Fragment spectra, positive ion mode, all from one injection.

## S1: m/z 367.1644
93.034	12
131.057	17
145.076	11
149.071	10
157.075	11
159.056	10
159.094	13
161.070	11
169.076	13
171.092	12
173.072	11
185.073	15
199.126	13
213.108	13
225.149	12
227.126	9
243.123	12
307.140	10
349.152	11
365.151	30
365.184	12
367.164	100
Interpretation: Ion formula probably C21H23N2O4+. A better scan would help confirm this. Retention 170 s.

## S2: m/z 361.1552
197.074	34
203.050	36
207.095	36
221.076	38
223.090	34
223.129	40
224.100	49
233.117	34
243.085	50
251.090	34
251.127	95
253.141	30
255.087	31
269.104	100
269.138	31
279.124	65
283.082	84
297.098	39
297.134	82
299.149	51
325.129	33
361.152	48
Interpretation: Ion formula probably C19H22FN2O4+. A better scan would help confirm this. Retention 202 s.

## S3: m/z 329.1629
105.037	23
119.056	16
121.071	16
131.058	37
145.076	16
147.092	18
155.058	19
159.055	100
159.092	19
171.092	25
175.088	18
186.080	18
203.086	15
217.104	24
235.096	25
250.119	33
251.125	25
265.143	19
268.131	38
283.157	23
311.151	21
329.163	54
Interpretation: Mass differences fit H2O to 311.151, CH2O2 to 283.157. Small ions: 171.092 C11H11N2+, 145.076 C9H9N2+. Retention 192 s.

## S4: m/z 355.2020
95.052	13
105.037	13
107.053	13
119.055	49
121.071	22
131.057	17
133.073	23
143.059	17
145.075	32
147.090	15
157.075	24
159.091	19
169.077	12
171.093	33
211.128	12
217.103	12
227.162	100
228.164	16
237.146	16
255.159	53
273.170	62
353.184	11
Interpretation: Ion formula probably C21H27N2O3+. Another ion of the same compound would help confirm this. Some main peaks are unassigned, so the spectrum may be mixed. Retention 197 s.

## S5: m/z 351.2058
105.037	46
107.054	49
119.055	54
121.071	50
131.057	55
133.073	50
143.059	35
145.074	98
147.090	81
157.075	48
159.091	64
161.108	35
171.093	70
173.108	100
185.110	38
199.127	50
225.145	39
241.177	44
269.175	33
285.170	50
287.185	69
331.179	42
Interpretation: Small ions: 161.108 C10H13N2+. Retention 205 s.

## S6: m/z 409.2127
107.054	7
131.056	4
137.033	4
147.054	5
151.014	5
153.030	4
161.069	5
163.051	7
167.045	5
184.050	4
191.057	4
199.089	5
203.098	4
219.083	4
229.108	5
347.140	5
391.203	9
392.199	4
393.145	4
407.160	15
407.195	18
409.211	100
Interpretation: Ion formula probably C24H29N2O4+. A better scan would help confirm this. Retention 168 s.

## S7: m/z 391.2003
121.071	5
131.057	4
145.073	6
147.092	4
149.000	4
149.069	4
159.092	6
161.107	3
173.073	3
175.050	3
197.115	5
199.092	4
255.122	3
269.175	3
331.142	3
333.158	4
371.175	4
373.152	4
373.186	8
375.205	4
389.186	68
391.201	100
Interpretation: No confident match or formula. Retention 206 s.

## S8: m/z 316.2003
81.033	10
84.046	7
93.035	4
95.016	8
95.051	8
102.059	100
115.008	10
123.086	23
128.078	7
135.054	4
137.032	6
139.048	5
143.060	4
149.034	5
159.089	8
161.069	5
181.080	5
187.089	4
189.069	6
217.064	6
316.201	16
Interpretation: Small ions: 149.034 C7H5N2O2+, 81.033 C5H5O+. Retention 146 s.

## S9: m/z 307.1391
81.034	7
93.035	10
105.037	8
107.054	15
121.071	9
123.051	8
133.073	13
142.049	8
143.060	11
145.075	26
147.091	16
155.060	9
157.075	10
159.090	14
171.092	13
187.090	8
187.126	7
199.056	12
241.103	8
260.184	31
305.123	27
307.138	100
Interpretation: Small ions: 81.034 C5H5O+. Retention 190 s.

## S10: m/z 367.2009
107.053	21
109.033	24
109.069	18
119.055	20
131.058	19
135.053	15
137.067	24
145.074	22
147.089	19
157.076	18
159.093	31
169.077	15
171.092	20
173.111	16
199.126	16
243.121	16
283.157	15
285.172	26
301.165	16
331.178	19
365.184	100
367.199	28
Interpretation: Ion formula probably C22H27N2O3+. A better scan would help confirm this. Retention 203 s.

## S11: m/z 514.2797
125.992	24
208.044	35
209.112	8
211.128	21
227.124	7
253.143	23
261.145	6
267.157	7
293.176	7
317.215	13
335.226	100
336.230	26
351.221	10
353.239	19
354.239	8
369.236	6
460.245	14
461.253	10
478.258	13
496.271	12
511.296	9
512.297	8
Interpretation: Mass differences fit 2 H2O to 478.258. Retention 209 s.

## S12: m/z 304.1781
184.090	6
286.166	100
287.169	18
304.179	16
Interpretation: Mass differences fit H2O to 286.166. Retention 183 s.

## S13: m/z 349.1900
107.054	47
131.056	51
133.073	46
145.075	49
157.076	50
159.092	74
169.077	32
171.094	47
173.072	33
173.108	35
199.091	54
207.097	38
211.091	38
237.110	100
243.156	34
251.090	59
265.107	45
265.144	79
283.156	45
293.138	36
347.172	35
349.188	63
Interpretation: Small ions: 157.076 C10H9N2+. Retention 199 s.

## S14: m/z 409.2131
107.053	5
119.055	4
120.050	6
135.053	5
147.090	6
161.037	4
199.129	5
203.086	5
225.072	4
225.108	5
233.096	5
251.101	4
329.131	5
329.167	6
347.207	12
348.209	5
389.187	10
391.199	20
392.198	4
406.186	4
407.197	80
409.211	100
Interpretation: Ion formula probably C24H29N2O4+. Retention 193 s.

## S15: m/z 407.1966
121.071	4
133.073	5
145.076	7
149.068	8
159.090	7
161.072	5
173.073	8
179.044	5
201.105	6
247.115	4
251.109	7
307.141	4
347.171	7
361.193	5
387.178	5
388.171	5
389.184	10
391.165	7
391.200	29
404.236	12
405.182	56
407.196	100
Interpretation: Mass differences fit H2O to 389.184. Small ions: 145.076 C9H9N2+. Retention 190 s.

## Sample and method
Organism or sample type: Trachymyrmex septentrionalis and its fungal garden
MS platform: impact HD
Extract: dichloromethane:methanol 2:1
Latitude and longitude as deposited: 34.93 N, 79.35 W
Material: fungus garden
Dataset: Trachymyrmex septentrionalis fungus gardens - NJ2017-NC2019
